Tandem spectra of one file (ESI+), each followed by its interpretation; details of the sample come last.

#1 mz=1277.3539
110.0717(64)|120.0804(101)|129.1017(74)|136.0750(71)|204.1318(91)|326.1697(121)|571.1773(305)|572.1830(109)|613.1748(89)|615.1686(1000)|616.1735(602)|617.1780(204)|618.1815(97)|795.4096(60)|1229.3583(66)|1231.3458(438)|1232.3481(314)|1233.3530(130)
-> Mass differences fit CH2O2 to 1231.3458. RT = 443 s

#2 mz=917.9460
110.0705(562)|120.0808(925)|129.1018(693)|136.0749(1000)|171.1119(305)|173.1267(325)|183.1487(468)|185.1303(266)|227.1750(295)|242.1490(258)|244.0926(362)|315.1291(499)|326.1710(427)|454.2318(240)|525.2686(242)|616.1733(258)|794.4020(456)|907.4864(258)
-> Fragments with one fitting formula: 110.0705 C5H8N3+. RT = 451 s

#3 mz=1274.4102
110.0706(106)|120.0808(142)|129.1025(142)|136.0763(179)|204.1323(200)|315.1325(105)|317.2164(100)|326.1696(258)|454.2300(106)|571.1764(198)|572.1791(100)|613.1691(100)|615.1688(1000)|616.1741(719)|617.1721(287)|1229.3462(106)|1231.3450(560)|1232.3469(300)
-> Mass differences fit C2H7N to 1229.3462. Fragments with one fitting formula: 136.0763 C8H10NO+, 110.0706 C5H8N3+. RT = 447 s

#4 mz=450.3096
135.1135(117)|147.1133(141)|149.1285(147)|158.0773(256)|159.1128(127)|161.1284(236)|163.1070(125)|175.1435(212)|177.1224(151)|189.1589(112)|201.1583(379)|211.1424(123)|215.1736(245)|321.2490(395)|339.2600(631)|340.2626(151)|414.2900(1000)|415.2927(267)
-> Mass differences fit 2 H2O to 414.2900. Fragments with one fitting formula: 163.1070 C6H15N2O3+. RT = 422 s

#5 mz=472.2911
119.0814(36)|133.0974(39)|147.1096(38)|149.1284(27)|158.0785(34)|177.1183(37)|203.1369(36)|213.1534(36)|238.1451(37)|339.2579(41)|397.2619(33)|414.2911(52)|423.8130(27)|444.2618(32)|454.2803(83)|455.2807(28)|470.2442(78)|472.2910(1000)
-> Mass differences fit H2O to 454.2803, C2H4 to 444.2618. RT = 423 s

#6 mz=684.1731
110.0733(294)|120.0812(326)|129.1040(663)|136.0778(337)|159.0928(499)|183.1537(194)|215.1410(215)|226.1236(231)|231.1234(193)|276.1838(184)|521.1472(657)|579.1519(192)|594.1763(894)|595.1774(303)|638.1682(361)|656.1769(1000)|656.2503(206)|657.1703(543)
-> Mass differences fit CO to 656.1769, CH2O2 to 638.1682. RT = 437 s

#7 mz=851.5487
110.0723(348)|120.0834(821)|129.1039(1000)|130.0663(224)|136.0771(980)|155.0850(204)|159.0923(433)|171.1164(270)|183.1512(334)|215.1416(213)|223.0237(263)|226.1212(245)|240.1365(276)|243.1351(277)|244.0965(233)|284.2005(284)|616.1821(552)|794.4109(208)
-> Fragments with one fitting formula: 171.1164 C13H15+, 155.0850 C12H11+. RT = 437 s

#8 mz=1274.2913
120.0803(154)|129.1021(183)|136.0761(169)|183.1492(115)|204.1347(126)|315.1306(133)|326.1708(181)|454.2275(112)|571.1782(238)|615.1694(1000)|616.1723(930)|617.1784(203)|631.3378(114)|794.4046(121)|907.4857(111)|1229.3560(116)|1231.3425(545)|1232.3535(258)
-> Fragments with one fitting formula: 136.0761 C8H10NO+. RT = 444 s

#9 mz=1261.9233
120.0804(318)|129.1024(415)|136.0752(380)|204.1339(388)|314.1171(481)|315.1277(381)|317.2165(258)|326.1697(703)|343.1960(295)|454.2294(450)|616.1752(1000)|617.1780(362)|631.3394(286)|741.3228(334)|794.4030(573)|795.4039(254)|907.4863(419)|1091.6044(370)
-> No confident match or formula. RT = 440 s

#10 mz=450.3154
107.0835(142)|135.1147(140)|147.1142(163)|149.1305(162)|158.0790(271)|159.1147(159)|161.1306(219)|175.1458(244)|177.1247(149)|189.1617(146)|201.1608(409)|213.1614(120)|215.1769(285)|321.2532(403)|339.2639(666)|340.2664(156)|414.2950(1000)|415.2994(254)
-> Ion formula probably C33H40N+. May be an in-source fragment. Much of the strong signal is not assigned to this ion. RT = 424 s

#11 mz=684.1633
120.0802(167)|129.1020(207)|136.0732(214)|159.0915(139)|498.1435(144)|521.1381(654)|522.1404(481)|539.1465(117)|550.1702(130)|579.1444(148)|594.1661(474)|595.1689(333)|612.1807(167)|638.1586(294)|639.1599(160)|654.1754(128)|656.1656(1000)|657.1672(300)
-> Mass differences fit CO to 656.1656, CH2O2 to 638.1586. RT = 439 s

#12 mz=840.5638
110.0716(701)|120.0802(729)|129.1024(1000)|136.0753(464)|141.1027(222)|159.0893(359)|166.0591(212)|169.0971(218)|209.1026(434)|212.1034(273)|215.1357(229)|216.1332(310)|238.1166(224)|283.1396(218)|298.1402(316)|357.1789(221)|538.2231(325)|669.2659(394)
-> Fragments with one fitting formula: 141.1027 C7H13N2O+. RT = 425 s

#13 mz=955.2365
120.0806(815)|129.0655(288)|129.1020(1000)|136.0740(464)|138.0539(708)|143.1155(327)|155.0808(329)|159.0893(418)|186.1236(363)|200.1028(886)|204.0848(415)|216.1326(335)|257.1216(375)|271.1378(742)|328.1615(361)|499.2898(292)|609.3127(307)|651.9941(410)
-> Unknown. RT = 466 s

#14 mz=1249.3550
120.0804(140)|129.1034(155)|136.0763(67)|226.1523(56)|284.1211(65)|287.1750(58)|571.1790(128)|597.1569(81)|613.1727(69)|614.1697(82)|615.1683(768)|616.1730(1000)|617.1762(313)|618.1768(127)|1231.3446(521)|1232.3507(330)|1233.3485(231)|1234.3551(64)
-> Mass differences fit H2O to 1231.3446. Fragments with one fitting formula: 136.0763 C8H10NO+. RT = 440 s

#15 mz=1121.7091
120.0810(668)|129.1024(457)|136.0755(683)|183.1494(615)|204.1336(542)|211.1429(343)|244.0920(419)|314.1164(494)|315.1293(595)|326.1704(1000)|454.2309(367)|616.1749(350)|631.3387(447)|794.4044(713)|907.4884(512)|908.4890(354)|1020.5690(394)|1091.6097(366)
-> No confident match or formula. RT = 443 s

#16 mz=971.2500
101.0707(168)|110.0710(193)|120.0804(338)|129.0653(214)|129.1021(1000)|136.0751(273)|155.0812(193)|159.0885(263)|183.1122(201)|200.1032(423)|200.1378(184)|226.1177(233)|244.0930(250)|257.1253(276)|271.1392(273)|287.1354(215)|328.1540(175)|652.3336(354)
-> Fragments with one fitting formula: 129.0653 C5H9N2O2+, 101.0707 C4H9N2O+. RT = 457 s

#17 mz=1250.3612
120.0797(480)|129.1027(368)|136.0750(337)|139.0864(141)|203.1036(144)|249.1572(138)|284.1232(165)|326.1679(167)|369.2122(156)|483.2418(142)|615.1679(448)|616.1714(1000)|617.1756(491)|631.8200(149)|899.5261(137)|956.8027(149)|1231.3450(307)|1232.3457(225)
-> Mass differences fit H2O to 1232.3457. RT = 448 s

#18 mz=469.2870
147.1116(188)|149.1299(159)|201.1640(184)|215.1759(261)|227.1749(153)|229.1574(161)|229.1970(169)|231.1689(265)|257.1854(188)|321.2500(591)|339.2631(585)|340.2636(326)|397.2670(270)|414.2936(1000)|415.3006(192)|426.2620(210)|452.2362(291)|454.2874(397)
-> Fragments with one fitting formula: 147.1116 C6H15N2O2+. RT = 431 s

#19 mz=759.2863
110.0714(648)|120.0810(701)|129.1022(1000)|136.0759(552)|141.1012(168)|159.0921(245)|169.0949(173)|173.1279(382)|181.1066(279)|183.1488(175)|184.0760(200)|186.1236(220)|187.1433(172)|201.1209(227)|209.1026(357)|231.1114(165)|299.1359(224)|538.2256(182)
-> Fragments with one fitting formula: 136.0759 C8H10NO+. Candidate ion formulas, none certain: C42H44N2NaO10+ 0.25. RT = 428 s

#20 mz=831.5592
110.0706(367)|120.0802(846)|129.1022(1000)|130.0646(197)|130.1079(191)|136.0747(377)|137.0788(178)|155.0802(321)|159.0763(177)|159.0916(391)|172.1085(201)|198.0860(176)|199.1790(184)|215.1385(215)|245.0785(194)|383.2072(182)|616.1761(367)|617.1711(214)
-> Ion formula probably C42H82NNaO11P+. What was isolated is the M+1 isotope of that ion. Estimated probability 0.62. RT = 450 s

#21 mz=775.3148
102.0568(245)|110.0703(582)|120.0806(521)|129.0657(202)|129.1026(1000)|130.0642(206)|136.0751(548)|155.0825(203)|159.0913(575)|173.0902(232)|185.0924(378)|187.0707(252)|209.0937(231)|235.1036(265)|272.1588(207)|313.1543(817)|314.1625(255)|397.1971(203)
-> Fragments with one fitting formula: 159.0913 C10H11N2+. RT = 453 s

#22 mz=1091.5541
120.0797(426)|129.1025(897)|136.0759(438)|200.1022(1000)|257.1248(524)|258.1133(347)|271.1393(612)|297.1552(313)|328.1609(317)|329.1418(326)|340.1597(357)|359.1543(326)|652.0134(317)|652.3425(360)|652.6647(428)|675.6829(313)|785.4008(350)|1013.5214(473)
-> Fragments with one fitting formula: 136.0759 C8H10NO+. RT = 465 s

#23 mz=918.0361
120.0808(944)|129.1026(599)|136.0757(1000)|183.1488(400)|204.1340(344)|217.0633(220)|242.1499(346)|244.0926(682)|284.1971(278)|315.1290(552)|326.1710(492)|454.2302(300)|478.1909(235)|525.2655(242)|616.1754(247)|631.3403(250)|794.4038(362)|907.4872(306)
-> Unassigned. RT = 443 s

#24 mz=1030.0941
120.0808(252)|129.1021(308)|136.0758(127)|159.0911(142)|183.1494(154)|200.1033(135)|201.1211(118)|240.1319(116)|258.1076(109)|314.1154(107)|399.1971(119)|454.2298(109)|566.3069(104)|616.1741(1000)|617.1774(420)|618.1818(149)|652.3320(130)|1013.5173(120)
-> Fragments with one fitting formula: 159.0911 C10H11N2+. RT = 440 s

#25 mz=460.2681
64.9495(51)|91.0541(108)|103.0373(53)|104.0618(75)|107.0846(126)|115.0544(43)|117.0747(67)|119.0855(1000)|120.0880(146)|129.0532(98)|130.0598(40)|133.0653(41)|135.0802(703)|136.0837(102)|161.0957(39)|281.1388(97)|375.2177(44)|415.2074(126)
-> Composition C26H38NO6+; not identified further. This scan alone may not settle the call. Estimated probability 0.97. RT = 469 s.
Annotated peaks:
375.2177 C22H31O5+ loss of C4H7NO
281.1388 C15H21O5+
135.0802 C9H11O+
133.0653 C9H9O+
119.0855 C9H11+
115.0544 C9H7+
107.0846 C8H11+
91.0541 C7H7+

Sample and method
Source: Homo sapiens
MS platform: maXis
Sample: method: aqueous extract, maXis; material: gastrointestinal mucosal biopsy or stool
Title: Human dataset
Keywords: Human, Gastrointestinal tract
